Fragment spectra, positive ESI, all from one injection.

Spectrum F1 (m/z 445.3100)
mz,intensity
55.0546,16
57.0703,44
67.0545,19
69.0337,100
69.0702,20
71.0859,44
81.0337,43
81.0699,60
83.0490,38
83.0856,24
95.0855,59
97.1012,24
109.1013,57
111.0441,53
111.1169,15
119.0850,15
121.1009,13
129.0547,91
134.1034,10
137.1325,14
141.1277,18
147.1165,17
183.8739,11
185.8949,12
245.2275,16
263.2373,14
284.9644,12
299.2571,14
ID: Fragments with one fitting formula: 129.0547 C6H9O3+, 111.0441 C6H7O2+, 109.1013 C8H13+, 95.0855 C7H11+, 81.0699 C6H9+, 71.0859 C5H11+, 69.0337 C4H5O+, 57.0703 C4H9+. Tentative formulas, best first: C23H45N2O4S+, score 0.12. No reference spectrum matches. Elutes at 382 s.

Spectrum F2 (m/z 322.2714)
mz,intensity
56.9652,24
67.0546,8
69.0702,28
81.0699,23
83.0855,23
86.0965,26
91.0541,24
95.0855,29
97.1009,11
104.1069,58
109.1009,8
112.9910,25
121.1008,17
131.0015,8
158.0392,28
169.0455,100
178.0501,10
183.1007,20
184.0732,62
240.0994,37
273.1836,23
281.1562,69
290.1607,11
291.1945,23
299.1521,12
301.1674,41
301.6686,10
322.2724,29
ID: Fragments with one fitting formula: 121.1008 C9H13+, 104.1069 C5H14NO+, 95.0855 C7H11+, 91.0541 C7H7+, 86.0965 C5H12N+, 83.0855 C6H11+, 81.0699 C6H9+, 69.0702 C5H9+. No formula scored well. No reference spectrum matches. Elutes at 384 s.

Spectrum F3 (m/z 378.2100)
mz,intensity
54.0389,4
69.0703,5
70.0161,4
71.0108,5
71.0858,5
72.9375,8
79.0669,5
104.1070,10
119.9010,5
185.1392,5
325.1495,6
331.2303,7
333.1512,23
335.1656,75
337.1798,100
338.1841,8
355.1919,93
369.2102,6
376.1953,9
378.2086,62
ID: Losses from the precursor: C2H7N to 333.1512. Fragments with one fitting formula: 104.1070 C5H14NO+, 71.0858 C5H11+. No formula scored well. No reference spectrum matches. Elutes at 385 s.

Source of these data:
Sample origin: Mus musculus
Acquired on: Q Exactive
Study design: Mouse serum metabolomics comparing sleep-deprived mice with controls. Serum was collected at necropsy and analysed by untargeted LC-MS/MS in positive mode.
Sample metadata: strain: C57BL/6N; treatment: sleep deprivation; material: serum; extract: methanol-water (4:1); method: C18 reverse phase, positive mode, Q Exactive
Data set: ONR Primary - plasma
Keywords: sleep, GNPS, plasma, metabolomics
